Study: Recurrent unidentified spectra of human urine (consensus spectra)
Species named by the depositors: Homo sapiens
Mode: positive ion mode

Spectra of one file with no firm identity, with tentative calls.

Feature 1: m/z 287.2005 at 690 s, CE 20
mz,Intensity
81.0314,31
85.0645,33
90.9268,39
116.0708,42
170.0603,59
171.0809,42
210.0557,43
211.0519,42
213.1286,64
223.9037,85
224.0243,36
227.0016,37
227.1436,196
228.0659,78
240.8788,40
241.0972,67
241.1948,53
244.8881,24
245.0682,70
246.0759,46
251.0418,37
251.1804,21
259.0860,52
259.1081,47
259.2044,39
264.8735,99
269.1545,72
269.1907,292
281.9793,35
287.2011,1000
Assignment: Ion formula probably C19H27O2+.

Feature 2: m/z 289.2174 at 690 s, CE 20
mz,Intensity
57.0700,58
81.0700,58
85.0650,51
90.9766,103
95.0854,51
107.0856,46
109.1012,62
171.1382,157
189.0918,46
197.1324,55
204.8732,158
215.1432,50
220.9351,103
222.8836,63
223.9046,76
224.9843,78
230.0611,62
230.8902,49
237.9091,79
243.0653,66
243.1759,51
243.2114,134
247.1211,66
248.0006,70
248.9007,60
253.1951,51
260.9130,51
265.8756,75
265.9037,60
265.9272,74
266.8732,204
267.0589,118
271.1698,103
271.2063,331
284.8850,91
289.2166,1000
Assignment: Mass differences fit H2O to 271.2063, CH2O2 to 243.2114, C2H6O to 243.1759. Fragments with one fitting formula: 171.1382 C10H19O2+, 109.1012 C8H13+, 107.0856 C8H11+, 95.0854 C7H11+, 85.0650 C5H9O+, 81.0700 C6H9+, 57.0700 C4H9+.

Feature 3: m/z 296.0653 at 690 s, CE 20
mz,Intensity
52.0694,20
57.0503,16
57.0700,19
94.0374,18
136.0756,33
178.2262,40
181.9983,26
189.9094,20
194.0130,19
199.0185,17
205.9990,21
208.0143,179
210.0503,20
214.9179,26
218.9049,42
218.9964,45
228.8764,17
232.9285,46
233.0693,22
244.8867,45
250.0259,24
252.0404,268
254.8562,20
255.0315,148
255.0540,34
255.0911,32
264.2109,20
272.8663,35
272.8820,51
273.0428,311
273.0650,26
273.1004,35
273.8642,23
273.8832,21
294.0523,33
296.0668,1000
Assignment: Fragments with one fitting formula: 57.0700 C4H9+.

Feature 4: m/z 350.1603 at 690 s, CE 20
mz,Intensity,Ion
151.0394,60,C8H7O3+
174.0554,149,C10H8NO2+
182.1180,708,C10H16NO2+
200.1285,58,C10H18NO3+
314.0665,54,
332.0773,36,
350.1609,1000,precursor
Assignment: Ion formula probably C18H24NO6+.
Possible structures for C18H23NO6 [M+H]+ (probability): Methylvanillylecgonine, COC(=O)C1C(OC(=O)c2ccc(OC)c(O)c2)CC2CCC1N2C: 0.10; COc1ccc(OC2CCC3CNC(C(=O)O)CC3C2)c(C(=O)O)c1: 0.05; none of these: 0.85

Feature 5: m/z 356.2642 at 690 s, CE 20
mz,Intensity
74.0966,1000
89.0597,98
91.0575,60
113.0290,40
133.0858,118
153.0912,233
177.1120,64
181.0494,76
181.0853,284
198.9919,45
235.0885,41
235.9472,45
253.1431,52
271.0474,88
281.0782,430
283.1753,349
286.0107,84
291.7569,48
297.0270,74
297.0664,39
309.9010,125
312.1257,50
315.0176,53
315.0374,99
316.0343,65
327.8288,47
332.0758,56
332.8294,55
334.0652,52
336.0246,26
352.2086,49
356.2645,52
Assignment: Fragments with one fitting formula: 153.0912 C9H13O2+, 133.0858 C6H13O3+, 89.0597 C4H9O2+, 74.0966 C4H12N+.

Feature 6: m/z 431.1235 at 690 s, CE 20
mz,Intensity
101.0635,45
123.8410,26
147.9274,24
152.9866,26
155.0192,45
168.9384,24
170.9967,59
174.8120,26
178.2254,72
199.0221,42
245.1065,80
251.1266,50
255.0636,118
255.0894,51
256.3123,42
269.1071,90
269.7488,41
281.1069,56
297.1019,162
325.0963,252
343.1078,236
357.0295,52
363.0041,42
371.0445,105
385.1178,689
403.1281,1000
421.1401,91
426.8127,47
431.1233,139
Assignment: Tentative formulas, best first: C16H23N4O8S+, score 0.27. Mass differences fit CO to 403.1281, CH2O2 to 385.1178.

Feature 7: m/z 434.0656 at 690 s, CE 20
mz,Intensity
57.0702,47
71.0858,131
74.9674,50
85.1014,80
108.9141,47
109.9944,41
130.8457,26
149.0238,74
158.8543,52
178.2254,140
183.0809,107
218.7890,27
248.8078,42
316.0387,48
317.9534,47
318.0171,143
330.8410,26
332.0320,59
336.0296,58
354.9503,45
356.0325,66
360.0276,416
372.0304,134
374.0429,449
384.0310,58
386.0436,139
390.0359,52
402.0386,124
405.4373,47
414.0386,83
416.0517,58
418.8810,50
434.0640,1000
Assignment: Mass differences fit CH4O to 402.0386. Fragments with one fitting formula: 85.1014 C6H13+, 71.0858 C5H11+, 57.0702 C4H9+.

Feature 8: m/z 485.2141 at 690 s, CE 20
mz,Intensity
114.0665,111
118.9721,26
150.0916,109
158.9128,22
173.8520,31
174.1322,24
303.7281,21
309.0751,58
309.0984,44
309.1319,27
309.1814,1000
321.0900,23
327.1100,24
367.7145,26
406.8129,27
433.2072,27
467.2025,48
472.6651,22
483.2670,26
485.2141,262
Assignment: Mass differences fit C6H8O6 to 309.1814. Fragments with one fitting formula: 150.0916 C9H12NO+, 114.0665 C4H8N3O+.

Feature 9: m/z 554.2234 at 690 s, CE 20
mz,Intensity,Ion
95.9657,24,
143.9404,31,
146.1132,26,
208.0149,35,
211.8684,24,
219.1021,1000,C13H15O3+
238.2661,25,
239.9669,23,
272.8374,25,
272.9462,24,
278.2189,21,
306.8183,26,
347.8540,25,
531.6092,21,
548.9692,31,
Assignment: Ion formula probably C26H36NO12+.

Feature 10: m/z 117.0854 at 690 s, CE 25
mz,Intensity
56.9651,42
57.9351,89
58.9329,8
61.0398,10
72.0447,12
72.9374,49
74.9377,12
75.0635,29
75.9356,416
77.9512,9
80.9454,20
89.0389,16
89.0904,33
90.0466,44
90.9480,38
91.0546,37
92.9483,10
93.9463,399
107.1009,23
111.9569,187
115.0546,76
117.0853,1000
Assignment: Unassigned.

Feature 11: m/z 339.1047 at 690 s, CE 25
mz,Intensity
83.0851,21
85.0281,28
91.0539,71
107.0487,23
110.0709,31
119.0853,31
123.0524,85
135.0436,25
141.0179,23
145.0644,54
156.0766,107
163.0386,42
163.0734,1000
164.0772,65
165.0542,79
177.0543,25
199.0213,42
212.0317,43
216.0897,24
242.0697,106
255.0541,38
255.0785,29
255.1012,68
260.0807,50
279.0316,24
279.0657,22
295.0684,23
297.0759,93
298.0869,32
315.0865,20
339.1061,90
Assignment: Mass differences fit C6H8O6 to 163.0734. Fragments with one fitting formula: 156.0766 C6H10N3O2+, 91.0539 C7H7+.

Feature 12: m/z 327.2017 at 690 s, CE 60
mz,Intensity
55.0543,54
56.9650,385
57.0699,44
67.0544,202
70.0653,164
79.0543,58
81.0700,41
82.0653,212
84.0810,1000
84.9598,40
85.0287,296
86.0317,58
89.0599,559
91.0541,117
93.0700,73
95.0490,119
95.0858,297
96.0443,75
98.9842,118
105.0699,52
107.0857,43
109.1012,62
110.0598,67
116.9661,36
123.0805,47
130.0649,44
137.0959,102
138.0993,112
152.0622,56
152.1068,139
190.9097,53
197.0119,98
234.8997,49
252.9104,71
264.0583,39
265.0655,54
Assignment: Fragments with one fitting formula: 152.1068 C9H14NO+, 110.0598 C6H8NO+, 109.1012 C8H13+, 105.0699 C8H9+, 96.0443 C5H6NO+, 95.0858 C7H11+, 95.0490 C6H7O+, 93.0700 C7H9+, 91.0541 C7H7+, 89.0599 C4H9O2+, 85.0287 C4H5O2+, 84.0810 C5H10N+, 82.0653 C5H8N+, 79.0543 C6H7+, 70.0653 C4H8N+, 67.0544 C5H7+, 55.0543 C4H7+. Often a marker: 89.0599 (polyethylene glycol unit), 84.0810 (lysine or pipecolate immonium), 70.0653 (proline immonium); isomers are possible.

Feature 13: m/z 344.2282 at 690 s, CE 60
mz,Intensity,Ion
55.0542,81,C4H7+
56.0495,89,
56.9650,327,
67.0543,165,C5H7+
70.0652,128,
71.0492,65,C4H7O+
79.0542,163,C6H7+
81.0699,109,C6H9+
82.0653,356,
84.0807,67,
85.0286,490,C4H5O2+
87.0441,82,C4H7O2+
89.0599,1000,C4H9O2+
91.0544,491,C7H7+
93.0698,172,C7H9+
94.0649,64,
95.0127,109,C5H3O2+
95.0491,112,C6H7O+
95.0858,524,C7H11+
105.0337,74,C7H5O+
117.0698,79,C9H9+
119.0493,63,C8H7O+
119.0858,64,C9H11+
121.9009,63,
122.0966,80,
123.0805,76,C8H11O+
130.0650,143,
131.9742,84,
135.0680,93,
138.9841,84,
150.9841,62,
152.9997,189,
167.9979,73,
168.9098,62,
178.2278,207,
183.8031,62,
Assignment: Ion formula C14H34NO8+; adduct and structure open. Likely class: Organooxygen compounds. A better scan would help confirm this.

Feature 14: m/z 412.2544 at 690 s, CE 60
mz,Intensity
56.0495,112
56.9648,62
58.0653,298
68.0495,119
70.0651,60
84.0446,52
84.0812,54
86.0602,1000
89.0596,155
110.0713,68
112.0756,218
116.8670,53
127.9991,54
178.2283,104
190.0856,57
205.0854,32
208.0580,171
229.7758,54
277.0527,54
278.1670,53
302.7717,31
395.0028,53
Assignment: Tentative formulas, best first: C18H38NO9+, score 0.51. If C18H38NO9+: main product ions: 190.0856 C11H12NO2+, 89.0596 C4H9O2+.

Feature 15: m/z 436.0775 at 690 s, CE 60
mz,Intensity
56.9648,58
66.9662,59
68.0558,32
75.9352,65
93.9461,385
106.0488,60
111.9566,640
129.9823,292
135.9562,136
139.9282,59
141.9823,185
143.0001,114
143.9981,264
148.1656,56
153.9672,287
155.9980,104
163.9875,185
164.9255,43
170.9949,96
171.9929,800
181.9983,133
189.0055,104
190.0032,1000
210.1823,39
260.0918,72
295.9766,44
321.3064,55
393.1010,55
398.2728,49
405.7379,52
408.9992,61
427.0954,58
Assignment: Tentative formulas, best first: C18H20ClNNaO8+, score 0.28.

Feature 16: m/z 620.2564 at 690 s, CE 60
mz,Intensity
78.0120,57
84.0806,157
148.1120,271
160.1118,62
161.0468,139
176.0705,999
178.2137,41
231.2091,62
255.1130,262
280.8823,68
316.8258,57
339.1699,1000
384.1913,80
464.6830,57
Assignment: Fragments with one fitting formula: 148.1120 C10H14N+, 84.0806 C5H10N+. Often a marker: 84.0806 (lysine or pipecolate immonium); isomers are possible.
